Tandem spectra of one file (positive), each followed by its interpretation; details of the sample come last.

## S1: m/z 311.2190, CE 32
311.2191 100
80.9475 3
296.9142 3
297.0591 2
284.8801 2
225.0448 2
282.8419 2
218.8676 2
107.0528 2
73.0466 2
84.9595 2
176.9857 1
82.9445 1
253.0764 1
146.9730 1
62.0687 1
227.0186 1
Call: Best ion formula, uncertain: C16H32NaO4+. A better scan would help confirm this. Observed at 864 s.

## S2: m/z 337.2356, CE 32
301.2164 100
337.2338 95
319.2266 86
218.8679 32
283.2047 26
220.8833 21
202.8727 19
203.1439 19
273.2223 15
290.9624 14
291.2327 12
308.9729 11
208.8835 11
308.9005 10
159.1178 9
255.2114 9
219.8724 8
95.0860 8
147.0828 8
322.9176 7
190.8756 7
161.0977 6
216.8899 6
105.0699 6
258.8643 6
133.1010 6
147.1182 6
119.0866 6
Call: Small ions: 133.1010 C10H13+, 105.0699 C8H9+, 95.0860 C7H11+. No confident formula. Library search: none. The spectrum may be mixed. Observed at 865 s.

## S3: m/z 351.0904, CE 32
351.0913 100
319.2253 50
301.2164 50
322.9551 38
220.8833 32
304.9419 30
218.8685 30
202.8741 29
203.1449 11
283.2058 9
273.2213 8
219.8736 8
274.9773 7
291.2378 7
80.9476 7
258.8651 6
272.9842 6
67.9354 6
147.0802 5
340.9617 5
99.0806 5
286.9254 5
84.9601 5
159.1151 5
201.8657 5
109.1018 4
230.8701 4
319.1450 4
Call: Small ions: 109.1018 C8H13+, 99.0806 C6H11O+. No confident formula. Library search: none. The spectrum may be mixed. Observed at 865 s.

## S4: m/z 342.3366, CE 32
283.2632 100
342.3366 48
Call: [M]+ of C21H44NO2; a weak lead is hexadecanoylcholine, CCCCCCCCCCCCCCCC(=O)OCC[N+](C)(C)C or something close to it. Likely class: Organonitrogen compounds. Observed at 865 s.
Chance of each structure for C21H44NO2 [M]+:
0.41 hexadecanoylcholine, CCCCCCCCCCCCCCCC(=O)OCC[N+](C)(C)C
0.59 something else
Fragment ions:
283.2632 = C18H35O2+ (loss of C3H9N)
342.3366 = C21H44NO2+ precursor

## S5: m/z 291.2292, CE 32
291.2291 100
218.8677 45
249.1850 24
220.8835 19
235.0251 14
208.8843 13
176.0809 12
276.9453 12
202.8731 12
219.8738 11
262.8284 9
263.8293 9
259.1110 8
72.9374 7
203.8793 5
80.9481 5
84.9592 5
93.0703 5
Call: The ion is C17H32NaO2+. This ion alone may not settle the call. The spectrum may be mixed. Observed at 866 s.

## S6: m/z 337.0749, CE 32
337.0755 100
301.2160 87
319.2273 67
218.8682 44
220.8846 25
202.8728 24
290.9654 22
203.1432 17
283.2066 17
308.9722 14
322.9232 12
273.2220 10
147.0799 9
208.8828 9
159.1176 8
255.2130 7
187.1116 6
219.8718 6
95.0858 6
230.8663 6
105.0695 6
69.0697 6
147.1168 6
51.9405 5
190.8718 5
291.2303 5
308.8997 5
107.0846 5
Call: Small ions: 147.1168 C11H15+, 105.0695 C8H9+, 95.0858 C7H11+, 69.0697 C5H9+. No confident formula. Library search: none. The spectrum may be mixed. Observed at 866 s.

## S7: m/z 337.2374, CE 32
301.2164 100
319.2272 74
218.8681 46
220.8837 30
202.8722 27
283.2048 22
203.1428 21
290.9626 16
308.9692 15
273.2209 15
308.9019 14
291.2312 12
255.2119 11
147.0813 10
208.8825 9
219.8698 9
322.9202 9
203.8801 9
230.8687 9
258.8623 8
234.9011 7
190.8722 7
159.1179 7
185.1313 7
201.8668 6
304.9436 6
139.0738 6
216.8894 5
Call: Ion C20H33O4+, likely [M+H]+ of C20H32O4; structure open. Observed at 866 s.
Chance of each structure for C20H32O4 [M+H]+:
0.15 Prostaglandin A1, CCCCCC(O)C=CC1C=CC(=O)C1CCCCCCC(=O)O
0.15 Bicyclo Prostaglandin E1, CCCCC1C(=O)CCC2C(CCCCCCC(=O)O)C(=O)CC12
0.70 something else
Fragment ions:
147.0813 = C10H11O+
159.1179 = C12H15+
203.1428 = C14H19O+
273.2209 = C19H29O+ (loss of CH2O2 + H2O)
283.2048 = C20H27O+ (loss of 3 H2O)
291.2312 = C19H31O2+ (loss of CH2O2)
301.2164 = C20H29O2+ (loss of 2 H2O)
319.2272 = C20H31O3+ (loss of H2O)

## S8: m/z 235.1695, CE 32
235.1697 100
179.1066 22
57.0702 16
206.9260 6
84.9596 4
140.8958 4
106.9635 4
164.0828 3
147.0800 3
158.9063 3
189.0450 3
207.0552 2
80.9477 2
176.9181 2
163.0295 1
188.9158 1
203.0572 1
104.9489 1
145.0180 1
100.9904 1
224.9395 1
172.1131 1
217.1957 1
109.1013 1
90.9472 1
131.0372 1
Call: Best ion formula, uncertain: C15H23O2+. Observed at 866 s.
Chance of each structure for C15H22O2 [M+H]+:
0.14 3,5-Ditert-butyl-4-hydroxybenzaldehyde, CC(C)(C)c1cc(C=O)cc(C(C)(C)C)c1O
0.08 3,5-Di-tert-butylsalicylaldehyde, CC(C)(C)c1cc(C=O)c(O)c(C(C)(C)C)c1
0.78 something else
Fragment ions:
57.0702 = C4H9+
109.1013 = C8H13+
147.0800 = C10H11O+ (loss of C5H12O)
164.0828 = C10H12O2+•
179.1066 = C11H15O2+ (loss of C4H8)
235.1697 = C15H23O2+ precursor

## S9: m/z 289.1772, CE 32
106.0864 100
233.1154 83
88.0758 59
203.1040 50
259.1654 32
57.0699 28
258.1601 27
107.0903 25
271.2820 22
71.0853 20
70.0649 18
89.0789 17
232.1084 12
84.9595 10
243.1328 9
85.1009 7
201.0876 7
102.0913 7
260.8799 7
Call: Neutral losses: C4H8 to 233.1154. Small ions: 106.0864 C4H12NO2+, 102.0913 C5H12NO+, 88.0758 C4H10NO+, 85.1009 C6H13+, 71.0853 C5H11+, 70.0649 C4H8N+, 57.0699 C4H9+. Commonly read as 70.0649 (proline immonium), though other structures fit. No confident formula. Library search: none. The spectrum may be mixed. Observed at 866 s.

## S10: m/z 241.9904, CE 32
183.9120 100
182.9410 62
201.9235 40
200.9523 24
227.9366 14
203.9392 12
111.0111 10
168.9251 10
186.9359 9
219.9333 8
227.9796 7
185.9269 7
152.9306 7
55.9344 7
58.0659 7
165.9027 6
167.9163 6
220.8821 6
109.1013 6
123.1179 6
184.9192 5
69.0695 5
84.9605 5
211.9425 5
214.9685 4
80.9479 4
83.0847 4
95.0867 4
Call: Reads as inorganic or metal-containing ion. Observed at 866 s.

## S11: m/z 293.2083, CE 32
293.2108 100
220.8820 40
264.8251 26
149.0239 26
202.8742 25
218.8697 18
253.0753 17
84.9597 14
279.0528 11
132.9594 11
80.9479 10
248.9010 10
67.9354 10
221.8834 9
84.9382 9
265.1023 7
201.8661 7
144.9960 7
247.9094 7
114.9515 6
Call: Reads as inorganic or metal-containing ion. A better scan would help confirm this. The spectrum may be mixed. Observed at 866 s.

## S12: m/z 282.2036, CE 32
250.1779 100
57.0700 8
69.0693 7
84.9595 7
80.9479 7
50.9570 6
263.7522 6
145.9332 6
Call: Neutral losses: CH4O to 250.1779. Small ions: 69.0693 C5H9+, 57.0700 C4H9+. No confident formula. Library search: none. Observed at 867 s.

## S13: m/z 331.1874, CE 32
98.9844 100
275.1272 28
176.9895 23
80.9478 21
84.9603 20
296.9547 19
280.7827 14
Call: The ion is C18H28NaO4+. A better scan would help confirm this. Observed at 867 s.

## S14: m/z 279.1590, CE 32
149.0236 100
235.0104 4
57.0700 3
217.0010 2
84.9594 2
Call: [M+H]+ of C16H22O4; a weak lead is Dibutyl phthalate, CCCCOC(=O)c1ccccc1C(=O)OCCCC or something close to it. Likely class: Benzene and substituted derivatives. Observed at 867 s.
Chance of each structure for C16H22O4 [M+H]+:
0.39 Dibutyl phthalate, CCCCOC(=O)c1ccccc1C(=O)OCCCC
0.18 Butyl isobutyl phthalate, CCCCOC(=O)c1ccccc1C(=O)OCC(C)C
0.07 O=C1CCC2(CC1)OOC1(O2)C2CC3CC(C2)CC1C3
0.05 Octyl hydrogen phthalate, CCCCCCCCOC(=O)c1ccccc1C(=O)O
0.04 Diisobutyl phthalate, CC(C)COC(=O)c1ccccc1C(=O)OCC(C)C
0.27 something else
Fragment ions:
149.0236 = C8H5O3+

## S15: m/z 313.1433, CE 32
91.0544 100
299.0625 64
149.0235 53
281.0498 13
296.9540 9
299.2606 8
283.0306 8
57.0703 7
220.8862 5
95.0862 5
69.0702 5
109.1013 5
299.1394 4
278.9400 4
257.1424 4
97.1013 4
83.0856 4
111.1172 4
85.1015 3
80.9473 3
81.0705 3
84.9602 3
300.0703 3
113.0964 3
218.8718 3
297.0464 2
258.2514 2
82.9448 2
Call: Small ions: 95.0862 C7H11+, 91.0544 C7H7+, 57.0703 C4H9+. Commonly read as 91.0544 (benzyl or tropylium), though other structures fit. No confident formula. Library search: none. Observed at 867 s.

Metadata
Organism: Homo sapiens
Acquired on: Thermo Q Exactive HF-X Orbitrap
Preparation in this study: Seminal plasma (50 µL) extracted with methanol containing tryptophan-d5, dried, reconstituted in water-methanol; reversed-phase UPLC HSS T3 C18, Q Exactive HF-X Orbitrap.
Clinical group: normal semen quality
Material: seminal plasma
Birth outcome: Live birth
Run details: chromatography: Reversed phase; Acquity UPLC HSS T3 C18 (100 x 2.1mm, 1.8um)
Title: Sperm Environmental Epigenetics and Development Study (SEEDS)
